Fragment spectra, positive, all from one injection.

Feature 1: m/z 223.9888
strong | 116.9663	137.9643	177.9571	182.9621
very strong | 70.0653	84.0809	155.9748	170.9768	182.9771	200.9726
Reads as inorganic or metal-containing ion. RT = 84 s

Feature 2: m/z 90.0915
weak | 57.0578	72.0447	88.0232
medium | 70.0127	70.0652	79.0180
strong | 90.0915 [precursor]
very strong | 56.9652	72.0809 [C4H10N+]
Tentatively Dimethylethanolamine, CN(C)CCO or a related isomer (C4H11NO, [M+H]+). RT = 84 s.
Possible structures for C4H11NO [M+H]+ (probability): Dimethylethanolamine, CN(C)CCO (49%); none of these (51%)

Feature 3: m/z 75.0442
weak | 58.0372
medium | 56.9651	58.0291	75.0442 [precursor]
very strong | 57.0339 [C3H5O+]
Ion C3H7O2+, likely [M+H]+ of C3H6O2; structure open. RT = 86 s.
Possible structures (probability): propionate, CCC(=O)O as [M+H]+ (21%); Reuterin, O=CCCO as [M+H]+ (13%); Hydroxyacetone, CC(=O)CO as [M+H]+ (11%); Glycerol, OCC(O)CO as [M+H-H2O]+ (5%); none of these (50%)

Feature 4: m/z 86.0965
weak | 53.0025	56.0499 [C3H6N+]	56.9652	57.0576	58.0655 [C3H8N+]	68.0496	84.0150
medium | 69.0337	69.0701 [C5H9+]
very strong | 86.0965 [precursor]
Ion C5H12N+, likely [M+H]+ of C5H11N; structure open. RT = 86 s

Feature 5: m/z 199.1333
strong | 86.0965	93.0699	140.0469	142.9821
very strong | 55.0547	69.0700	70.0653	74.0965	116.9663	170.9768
Low-mass fragments fit 93.0699 C7H9+, 74.0965 C4H12N+, 69.0700 C5H9+, 55.0547 C4H7+. RT = 86 s

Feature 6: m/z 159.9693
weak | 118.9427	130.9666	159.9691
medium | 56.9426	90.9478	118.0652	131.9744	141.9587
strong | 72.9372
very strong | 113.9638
Reads as inorganic or metal-containing ion. RT = 87 s

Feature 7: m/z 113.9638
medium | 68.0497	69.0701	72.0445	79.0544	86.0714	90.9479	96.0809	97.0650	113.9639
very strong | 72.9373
Likely iron adduct ion: FeC2H4NO+. RT = 87 s

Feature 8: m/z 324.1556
medium | 72.0810 [C4H10N+]	83.0605 [C4H7N2+]	84.0809 [C5H10N+]
strong | 60.0448 [C2H6NO+]	70.0654 [C4H8N+]	131.0818 [C5H11N2O2+]	159.0767 [C6H11N2O3+]	253.1187 [C12H17N2O4+]
very strong | 120.0810 [C8H10N+]	166.0865 [C9H12NO2+]
Likely Ala-Ser-Phe, CC(N)C(=O)NC(CO)C(=O)NC(Cc1ccccc1)C(=O)O or a close isomer (C15H21N3O5, [M+H]+). Class: Polypeptides. RT = 87 s.
Possible structures for C15H21N3O5 [M+H]+ (probability): Ala-Ser-Phe, CC(N)C(=O)NC(CO)C(=O)NC(Cc1ccccc1)C(=O)O (77%); none of these (23%)

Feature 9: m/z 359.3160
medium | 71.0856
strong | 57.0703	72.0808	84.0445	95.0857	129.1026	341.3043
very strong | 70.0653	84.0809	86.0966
Low-mass fragments fit 129.1026 C6H13N2O+, 95.0857 C7H11+, 86.0966 C5H12N+, 84.0809 C5H10N+, 84.0445 C4H6NO+, 72.0808 C4H10N+, 71.0856 C5H11+, 70.0653 C4H8N+, 57.0703 C4H9+. RT = 89 s

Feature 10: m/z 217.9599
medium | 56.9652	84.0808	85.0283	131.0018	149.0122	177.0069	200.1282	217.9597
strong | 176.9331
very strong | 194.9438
Likely salt cluster ion: C4H7NO3NaK2+. RT = 89 s

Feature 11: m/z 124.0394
weak | 68.0496 [C4H6N+]	78.0340 [C5H4N+]	81.0529	97.0479	112.0393
medium | 80.0496 [C5H6N+]	96.0445 [C5H6NO+]
very strong | 124.0394 [precursor]
Likely nicotinic acid, O=C(O)c1cccnc1 or a close isomer (C6H5NO2, [M+H]+). Class: Pyridines and derivatives. RT = 89 s.
Possible structures for C6H5NO2 [M+H]+ (probability): nicotinic acid, O=C(O)c1cccnc1 (38%); Isonicotinic acid, O=C(O)c1ccncc1 (7%); 1,4-dihydrofuro[3,4-b]pyrrol-6-one, O=C1OCc2cc[nH]c21 (3%); none of these (52%)

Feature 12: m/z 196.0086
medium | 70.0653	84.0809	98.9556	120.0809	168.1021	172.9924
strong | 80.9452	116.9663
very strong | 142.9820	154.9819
Reads as metal adduct ion. RT = 90 s

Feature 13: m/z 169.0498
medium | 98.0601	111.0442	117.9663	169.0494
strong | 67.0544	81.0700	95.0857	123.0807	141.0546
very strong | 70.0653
Losses from the precursor: CO to 141.0546. Low-mass fragments fit 141.0546 C7H9O3+, 111.0442 C6H7O2+, 81.0700 C6H9+, 67.0544 C5H7+. RT = 91 s

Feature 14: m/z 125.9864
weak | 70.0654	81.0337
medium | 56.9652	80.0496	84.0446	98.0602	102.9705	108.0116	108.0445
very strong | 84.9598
Likely calcium adduct ion: CaC3H4NO2+. RT = 92 s

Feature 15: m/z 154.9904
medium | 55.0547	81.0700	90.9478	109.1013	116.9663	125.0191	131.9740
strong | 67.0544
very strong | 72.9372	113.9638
Likely iron adduct ion: FeC4H7N2O+. RT = 93 s

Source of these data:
Organism or sample type: Mus musculus
MS platform: Q Exactive
Treatment: uninfected control
Health: healthy
Method: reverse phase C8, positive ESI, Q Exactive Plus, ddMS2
Material: large intestine tissue
Setting: 5 cm from anus
Time: 12 days post infection
Study: Mice GIMap Large-Intestine Positive
